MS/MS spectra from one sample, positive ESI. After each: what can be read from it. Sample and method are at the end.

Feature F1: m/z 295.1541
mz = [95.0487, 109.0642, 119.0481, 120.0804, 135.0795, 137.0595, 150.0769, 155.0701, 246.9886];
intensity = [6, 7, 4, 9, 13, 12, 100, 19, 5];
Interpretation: Ion C16H23O5+, likely [M+H]+ of C16H22O5; structure open. Some main peaks are unassigned, so the spectrum may be mixed. RT = 6.1 min

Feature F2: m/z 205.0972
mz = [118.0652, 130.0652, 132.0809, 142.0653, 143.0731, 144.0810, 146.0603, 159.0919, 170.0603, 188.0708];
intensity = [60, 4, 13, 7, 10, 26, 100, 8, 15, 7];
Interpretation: [M+H]+ of C11H12N2O2, probably Tryptophan, NC(Cc1c[nH]c2ccccc12)C(=O)O. Likely class: Indoles and derivatives. Estimated probability 0.71. RT = 5.6 min.
Ranked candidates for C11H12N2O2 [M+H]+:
  Tryptophan, NC(Cc1c[nH]c2ccccc12)C(=O)O (71%)
  something else (29%)
Assigned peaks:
  188.0708 = C11H10NO2+ (loss of NH3)
  170.0603 = C11H8NO+ (loss of H2O + NH3)
  159.0919 = C10H11N2+ tryptophan immonium
  146.0603 = C9H8NO+ (loss of C2H5NO)
  144.0810 = C10H10N+ (loss of CH3NO2)
  143.0731 = C10H9N+•
  142.0653 = C10H8N+ (loss of CH5NO2)
  132.0809 = C9H10N+ (loss of C2H3NO2)
  130.0652 = C9H8N+ indolylmethyl (quinolinium)
  118.0652 = C8H8N+ (loss of C3H5NO2)

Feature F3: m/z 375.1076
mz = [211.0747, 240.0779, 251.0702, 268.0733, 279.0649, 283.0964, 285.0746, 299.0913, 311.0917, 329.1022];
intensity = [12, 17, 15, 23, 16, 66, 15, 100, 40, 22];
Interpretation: Ion C19H19O8+, likely [M+H]+ of C19H18O8; structure open. Estimated probability 0.86. RT = 5.4 min.
Ranked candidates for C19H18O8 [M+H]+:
  COc1cc(C2Oc3c(OC)cc(C(=O)C(=O)O)cc3C2CO)ccc1O (in silico) (16%)
  something else (84%)
Assigned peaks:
  299.0913 = C17H15O5+ (loss of C2H4O3)
  285.0746 = C16H13O5+ (loss of C3H6O3)
  283.0964 = C17H15O4+ (loss of C2H4O4)
  279.0649 = C17H11O4+ (loss of C2H8O4)
  251.0702 = C16H11O3+
  240.0779 = C15H12O3+•
  211.0747 = C14H11O2+

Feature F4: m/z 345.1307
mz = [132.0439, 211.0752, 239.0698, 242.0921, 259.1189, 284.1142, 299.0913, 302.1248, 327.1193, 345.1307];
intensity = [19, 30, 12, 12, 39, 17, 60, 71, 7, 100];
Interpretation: Reads as calcium adduct ion (CaC11H26N2O6Na+). Estimated probability 0.56. RT = 5.5 min

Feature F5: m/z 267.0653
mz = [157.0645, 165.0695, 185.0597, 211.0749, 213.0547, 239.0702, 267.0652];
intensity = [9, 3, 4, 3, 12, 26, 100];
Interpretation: Ion C16H11O4+, likely [M+H]+ of C16H10O4; structure open. Estimated probability 0.73. RT = 7.4 min.
Assigned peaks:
  267.0652 = precursor
  239.0702 = C15H11O3+ (loss of CO)
  213.0547 = C13H9O3+ (loss of C3H2O)
  211.0749 = C14H11O2+ (loss of C2O2)
  185.0597 = C12H9O2+ (loss of C4H2O2)
  165.0695 = C13H9+

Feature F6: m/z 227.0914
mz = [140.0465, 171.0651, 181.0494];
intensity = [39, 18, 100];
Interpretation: Tentatively COc1cc(C(=O)CCO)cc(OC)c1O or a related isomer (C11H14O5, [M+H]+). Likely class: Organooxygen compounds. Estimated probability 0.52. RT = 6.9 min.
Ranked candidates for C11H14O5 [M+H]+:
  COc1cc(C(=O)CCO)cc(OC)c1O (33%)
  3-hydroxy-1-(3-hydroxy-4,5-dimethoxyphenyl)propan-1-one, COc1cc(C(=O)CCO)cc(O)c1OC (4%)
  something else (63%)
Assigned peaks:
  181.0494 = C9H9O4+ (loss of C2H6O)
  171.0651 = C8H11O4+ (loss of C3H4O)
  140.0465 = C7H8O3+•

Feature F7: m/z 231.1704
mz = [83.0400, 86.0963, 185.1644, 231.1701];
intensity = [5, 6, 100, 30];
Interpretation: Ion C11H23N2O3+, likely [M+H]+ of C11H22N2O3; structure open. Likely class: Carboxylic acids and derivatives. Estimated probability 0.90. RT = 5.9 min.
Assigned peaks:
  231.1701 = precursor
  185.1644 = C10H21N2O+ (loss of CH2O2)
  86.0963 = C5H12N+

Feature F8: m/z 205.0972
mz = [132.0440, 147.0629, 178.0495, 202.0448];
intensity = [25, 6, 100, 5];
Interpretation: Ion formula C11H13N2O2+; adduct and structure open. A better scan would help confirm this. Some main peaks are unassigned, so the spectrum may be mixed. RT = 5.4 min

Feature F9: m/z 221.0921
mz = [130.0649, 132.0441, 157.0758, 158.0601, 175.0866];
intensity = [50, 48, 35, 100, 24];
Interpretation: [M+H]+ of C11H12N2O3; best candidate, uncertain: Oxindolylalanine, NC(CC1C(=O)Nc2ccccc21)C(=O)O. Estimated probability 0.56. RT = 5.8 min.
Ranked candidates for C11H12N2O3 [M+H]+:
  Oxindolylalanine, NC(CC1C(=O)Nc2ccccc21)C(=O)O (56%)
  O=C(O)C1CC2c3ccccc3NOC2N1 (6%)
  O=C(O)C1CC2(O)c3ccccc3NC2N1 (5%)
  something else (33%)
Assigned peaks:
  175.0866 = C10H11N2O+ (loss of CH2O2)
  158.0601 = C10H8NO+ (loss of CH5NO2)
  157.0758 = C10H9N2+ (loss of CH2O2 + H2O)
  132.0441 = C8H6NO+ (loss of C3H7NO2)
  130.0649 = C9H8N+ (loss of C2H5NO3)

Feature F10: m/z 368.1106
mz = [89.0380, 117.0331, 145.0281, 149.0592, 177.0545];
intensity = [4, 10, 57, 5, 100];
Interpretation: Candidate ion formulas, none certain: C18H19NNaO6+ (94% of fragment height); C15H23KNO7+ (94% of fragment height). RT = 7.2 min

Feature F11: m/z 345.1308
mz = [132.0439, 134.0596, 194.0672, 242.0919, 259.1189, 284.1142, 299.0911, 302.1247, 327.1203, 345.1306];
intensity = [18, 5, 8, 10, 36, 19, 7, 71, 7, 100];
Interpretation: Reads as calcium adduct ion (CaC11H26N2O6Na+). Estimated probability 0.56. RT = 5.4 min

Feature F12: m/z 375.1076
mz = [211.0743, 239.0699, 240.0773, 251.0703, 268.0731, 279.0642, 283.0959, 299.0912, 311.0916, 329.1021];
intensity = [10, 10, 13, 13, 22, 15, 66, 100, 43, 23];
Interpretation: Ion C19H19O8+, likely [M+H]+ of C19H18O8; structure open. Estimated probability 0.86. RT = 5.3 min.
Ranked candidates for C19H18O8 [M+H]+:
  COc1cc(C2Oc3c(OC)cc(C(=O)C(=O)O)cc3C2CO)ccc1O (in silico) (16%)
  something else (84%)
Assigned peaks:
  299.0912 = C17H15O5+ (loss of C2H4O3)
  283.0959 = C17H15O4+ (loss of C2H4O4)
  279.0642 = C17H11O4+ (loss of C2H8O4)
  268.0731 = C16H12O4+•
  251.0703 = C16H11O3+
  240.0773 = C15H12O3+•
  239.0699 = C15H11O3+
  211.0743 = C14H11O2+

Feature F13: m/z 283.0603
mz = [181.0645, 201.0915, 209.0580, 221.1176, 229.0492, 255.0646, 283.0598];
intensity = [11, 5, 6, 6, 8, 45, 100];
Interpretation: Ion formula probably C16H11O5+. Estimated probability 0.82. RT = 7.0 min.
Assigned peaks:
  283.0598 = precursor
  255.0646 = C15H11O4+ (loss of CO)
  229.0492 = C13H9O4+ (loss of C3H2O)
  181.0645 = C13H9O+

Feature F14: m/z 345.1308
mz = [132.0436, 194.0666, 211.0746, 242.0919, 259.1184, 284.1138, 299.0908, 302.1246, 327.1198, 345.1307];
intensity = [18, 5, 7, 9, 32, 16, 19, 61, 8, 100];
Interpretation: Reads as calcium adduct ion (CaC11H26N2O6Na+). Estimated probability 0.56. RT = 5.3 min

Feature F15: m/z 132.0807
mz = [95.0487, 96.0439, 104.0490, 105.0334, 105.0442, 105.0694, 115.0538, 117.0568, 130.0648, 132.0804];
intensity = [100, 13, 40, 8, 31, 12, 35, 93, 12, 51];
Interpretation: Ion formula C9H10N+; adduct and structure open. May be an in-source fragment. Estimated probability 1.00. RT = 5.6 min.
Assigned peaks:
  132.0804 = precursor
  117.0568 = C8H7N+•
  115.0538 = C9H7+ (loss of NH3)
  105.0694 = C8H9+ (loss of HCN)
  104.0490 = C7H6N+ (loss of C2H4)

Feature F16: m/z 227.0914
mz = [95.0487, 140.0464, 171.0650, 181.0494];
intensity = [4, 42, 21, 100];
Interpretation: Tentatively COc1cc(C(=O)CCO)cc(OC)c1O or a related isomer (C11H14O5, [M+H]+). Likely class: Organooxygen compounds. Estimated probability 0.52. RT = 7.0 min.
Ranked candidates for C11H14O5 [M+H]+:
  COc1cc(C(=O)CCO)cc(OC)c1O (33%)
  3-hydroxy-1-(3-hydroxy-4,5-dimethoxyphenyl)propan-1-one, COc1cc(C(=O)CCO)cc(O)c1OC (4%)
  something else (63%)
Assigned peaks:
  181.0494 = C9H9O4+ (loss of C2H6O)
  171.0650 = C8H11O4+ (loss of C3H4O)
  140.0464 = C7H8O3+•
  95.0487 = C6H7O+

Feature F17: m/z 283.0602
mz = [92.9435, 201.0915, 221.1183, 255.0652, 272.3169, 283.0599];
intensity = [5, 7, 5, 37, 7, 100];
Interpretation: Ion formula probably C16H11O5+. Estimated probability 0.88. RT = 6.9 min.
Assigned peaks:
  283.0599 = precursor
  255.0652 = C15H11O4+ (loss of CO)

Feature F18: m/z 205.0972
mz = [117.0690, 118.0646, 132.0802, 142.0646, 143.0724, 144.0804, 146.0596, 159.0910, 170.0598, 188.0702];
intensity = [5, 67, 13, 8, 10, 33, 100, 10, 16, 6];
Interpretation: Ion C11H13N2O2+, likely [M+H]+ of C11H12N2O2; structure open. Likely class: Indoles and derivatives. Estimated probability 0.95. RT = 5.4 min.
Ranked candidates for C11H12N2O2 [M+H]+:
  Tryptophan, NC(Cc1c[nH]c2ccccc12)C(=O)O (30%)
  something else (70%)
Assigned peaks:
  188.0702 = C11H10NO2+ (loss of NH3)
  170.0598 = C11H8NO+ (loss of H2O + NH3)
  159.0910 = C10H11N2+ (loss of CH2O2)
  146.0596 = C9H8NO+ (loss of C2H5NO)
  144.0804 = C10H10N+ (loss of CH3NO2)
  142.0646 = C10H8N+ (loss of CH5NO2)
  132.0802 = C9H10N+ (loss of C2H3NO2)
  118.0646 = C8H8N+ (loss of C3H5NO2)
  117.0690 = C9H9+ (loss of C2H4N2O2)

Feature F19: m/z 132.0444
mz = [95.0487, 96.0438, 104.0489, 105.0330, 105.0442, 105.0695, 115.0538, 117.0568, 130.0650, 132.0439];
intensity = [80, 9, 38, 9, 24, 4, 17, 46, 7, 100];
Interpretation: Ion formula probably C8H6NO+. May be an in-source fragment. Some main peaks are unassigned, so the spectrum may be mixed. RT = 5.5 min

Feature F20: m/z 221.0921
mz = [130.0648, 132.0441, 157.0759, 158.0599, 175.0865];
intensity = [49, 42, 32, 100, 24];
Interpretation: [M+H]+ of C11H12N2O3; best candidate, uncertain: Oxindolylalanine, NC(CC1C(=O)Nc2ccccc21)C(=O)O. Estimated probability 0.57. RT = 5.6 min.
Ranked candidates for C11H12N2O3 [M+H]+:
  Oxindolylalanine, NC(CC1C(=O)Nc2ccccc21)C(=O)O (57%)
  O=C(O)C1CC2c3ccccc3NOC2N1 (6%)
  O=C(O)C1CC2(O)c3ccccc3NC2N1 (5%)
  something else (32%)
Assigned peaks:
  175.0865 = C10H11N2O+ (loss of CH2O2)
  158.0599 = C10H8NO+ (loss of CH5NO2)
  157.0759 = C10H9N2+ (loss of CH2O2 + H2O)
  132.0441 = C8H6NO+ (loss of C3H7NO2)
  130.0648 = C9H8N+ (loss of C2H5NO3)

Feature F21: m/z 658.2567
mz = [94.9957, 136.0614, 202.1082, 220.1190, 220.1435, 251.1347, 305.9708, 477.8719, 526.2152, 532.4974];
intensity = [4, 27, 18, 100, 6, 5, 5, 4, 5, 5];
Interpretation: Low-mass fragments fit 136.0614 C5H6N5+. Possible markers: 136.0614 (protonated adenine). Candidate ion formulas, none certain: C27H40N5O14+ (82% of fragment height). RT = 7.4 min

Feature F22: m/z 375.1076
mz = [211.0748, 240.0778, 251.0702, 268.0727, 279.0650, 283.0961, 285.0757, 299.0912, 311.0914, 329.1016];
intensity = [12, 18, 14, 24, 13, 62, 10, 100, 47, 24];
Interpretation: Ion C19H19O8+, likely [M+H]+ of C19H18O8; structure open. Estimated probability 0.86. RT = 5.4 min.
Ranked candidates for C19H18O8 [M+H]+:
  COc1cc(C2Oc3c(OC)cc(C(=O)C(=O)O)cc3C2CO)ccc1O (in silico) (16%)
  something else (84%)
Assigned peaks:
  329.1016 = C18H17O6+ (loss of CH2O2)
  311.0914 = C18H15O5+ (loss of CH2O2 + H2O)
  299.0912 = C17H15O5+ (loss of C2H4O3)
  285.0757 = C16H13O5+ (loss of C3H6O3)
  283.0961 = C17H15O4+ (loss of C2H4O4)
  279.0650 = C17H11O4+ (loss of C2H8O4)
  268.0727 = C16H12O4+•
  251.0702 = C16H11O3+
  240.0778 = C15H12O3+•
  211.0748 = C14H11O2+

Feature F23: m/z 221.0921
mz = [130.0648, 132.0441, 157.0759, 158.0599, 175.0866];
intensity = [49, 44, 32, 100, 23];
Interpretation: [M+H]+ of C11H12N2O3; best candidate, uncertain: Oxindolylalanine, NC(CC1C(=O)Nc2ccccc21)C(=O)O. Estimated probability 0.57. RT = 5.7 min.
Ranked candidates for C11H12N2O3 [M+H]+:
  Oxindolylalanine, NC(CC1C(=O)Nc2ccccc21)C(=O)O (57%)
  O=C(O)C1CC2c3ccccc3NOC2N1 (6%)
  O=C(O)C1CC2(O)c3ccccc3NC2N1 (5%)
  something else (32%)
Assigned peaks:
  175.0866 = C10H11N2O+ (loss of CH2O2)
  158.0599 = C10H8NO+ (loss of CH5NO2)
  157.0759 = C10H9N2+ (loss of CH2O2 + H2O)
  132.0441 = C8H6NO+ (loss of C3H7NO2)
  130.0648 = C9H8N+ (loss of C2H5NO3)

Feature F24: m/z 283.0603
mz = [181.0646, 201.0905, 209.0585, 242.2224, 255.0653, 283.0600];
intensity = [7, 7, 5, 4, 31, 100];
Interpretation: Ion C16H11O5+, likely [M+H]+ of C16H10O5; structure open. Estimated probability 0.74. RT = 6.9 min.
Assigned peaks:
  283.0600 = precursor
  255.0653 = C15H11O4+ (loss of CO)
  209.0585 = C14H9O2+ (loss of C2H2O3)
  181.0646 = C13H9O+

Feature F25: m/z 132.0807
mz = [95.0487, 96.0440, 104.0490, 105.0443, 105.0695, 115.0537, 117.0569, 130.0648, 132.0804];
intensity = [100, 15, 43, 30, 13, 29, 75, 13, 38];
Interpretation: Ion formula C9H10N+; adduct and structure open. May be an in-source fragment. Estimated probability 1.00. RT = 5.6 min.
Assigned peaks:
  132.0804 = precursor
  117.0569 = C8H7N+•
  115.0537 = C9H7+ (loss of NH3)
  105.0695 = C8H9+ (loss of HCN)
  104.0490 = C7H6N+ (loss of C2H4)

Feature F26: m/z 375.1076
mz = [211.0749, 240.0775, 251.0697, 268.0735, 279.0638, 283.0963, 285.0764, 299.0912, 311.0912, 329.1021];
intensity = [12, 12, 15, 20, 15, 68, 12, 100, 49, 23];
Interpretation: Ion C19H19O8+, likely [M+H]+ of C19H18O8; structure open. Estimated probability 0.86. RT = 5.3 min.
Ranked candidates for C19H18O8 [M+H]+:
  COc1cc(C2Oc3c(OC)cc(C(=O)C(=O)O)cc3C2CO)ccc1O (in silico) (16%)
  something else (84%)
Assigned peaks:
  311.0912 = C18H15O5+ (loss of CH2O2 + H2O)
  299.0912 = C17H15O5+ (loss of C2H4O3)
  283.0963 = C17H15O4+ (loss of C2H4O4)
  279.0638 = C17H11O4+ (loss of C2H8O4)
  251.0697 = C16H11O3+
  240.0775 = C15H12O3+•
  211.0749 = C14H11O2+

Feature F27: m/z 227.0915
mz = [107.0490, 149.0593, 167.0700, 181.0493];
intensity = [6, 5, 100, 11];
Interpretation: [M+H]+ of C11H14O5; best candidate, uncertain: Papyracillic acid A, C=C1C(C)C(C)(O)OC12OC(=O)C=C2OC. Estimated probability 0.58. RT = 7.1 min.
Ranked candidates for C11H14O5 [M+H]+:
  Papyracillic acid A, C=C1C(C)C(C)(O)OC12OC(=O)C=C2OC (58%)
  something else (42%)
Assigned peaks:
  181.0493 = C9H9O4+ (loss of C2H6O)
  167.0700 = C9H11O3+ (loss of C2H4O2)
  149.0593 = C9H9O2+ (loss of C2H6O3)
  107.0490 = C7H7O+

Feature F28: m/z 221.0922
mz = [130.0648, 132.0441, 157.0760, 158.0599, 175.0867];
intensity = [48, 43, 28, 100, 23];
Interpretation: [M+H]+ of C11H12N2O3; best candidate, uncertain: Oxindolylalanine, NC(CC1C(=O)Nc2ccccc21)C(=O)O. Estimated probability 0.56. RT = 5.6 min.
Ranked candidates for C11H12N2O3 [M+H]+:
  Oxindolylalanine, NC(CC1C(=O)Nc2ccccc21)C(=O)O (56%)
  O=C(O)C1CC2c3ccccc3NOC2N1 (6%)
  O=C(O)C1CC2(O)c3ccccc3NC2N1 (5%)
  something else (33%)
Assigned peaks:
  175.0867 = C10H11N2O+ (loss of CH2O2)
  158.0599 = C10H8NO+ (loss of CH5NO2)
  157.0760 = C10H9N2+ (loss of CH2O2 + H2O)
  132.0441 = C8H6NO+ (loss of C3H7NO2)
  130.0648 = C9H8N+ (loss of C2H5NO3)

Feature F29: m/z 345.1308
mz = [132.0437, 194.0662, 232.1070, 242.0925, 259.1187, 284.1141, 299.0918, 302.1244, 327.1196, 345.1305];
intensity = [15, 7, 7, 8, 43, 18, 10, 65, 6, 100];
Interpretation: Reads as calcium adduct ion (CaC11H26N2O6Na+). Estimated probability 0.56. RT = 5.3 min

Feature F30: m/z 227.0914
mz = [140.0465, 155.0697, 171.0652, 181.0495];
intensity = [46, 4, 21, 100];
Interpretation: Tentatively COc1cc(C(=O)CCO)cc(OC)c1O or a related isomer (C11H14O5, [M+H]+). Likely class: Organooxygen compounds. Estimated probability 0.52. RT = 6.9 min.
Ranked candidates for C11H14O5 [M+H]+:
  COc1cc(C(=O)CCO)cc(OC)c1O (33%)
  3-hydroxy-1-(3-hydroxy-4,5-dimethoxyphenyl)propan-1-one, COc1cc(C(=O)CCO)cc(O)c1OC (4%)
  something else (63%)
Assigned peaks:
  181.0495 = C9H9O4+ (loss of C2H6O)
  171.0652 = C8H11O4+ (loss of C3H4O)
  155.0697 = C8H11O3+ (loss of C3H4O2)
  140.0465 = C7H8O3+•

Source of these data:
Sample origin: Sorghum bicolor
Mass spectrometer: Orbitrap Fusion
Sample metadata: material: root; method: HSS T3 reversed-phase LC, positive ESI, Orbitrap Fusion; strain: accession PI29
Project: Sorghum Root Metabolomics
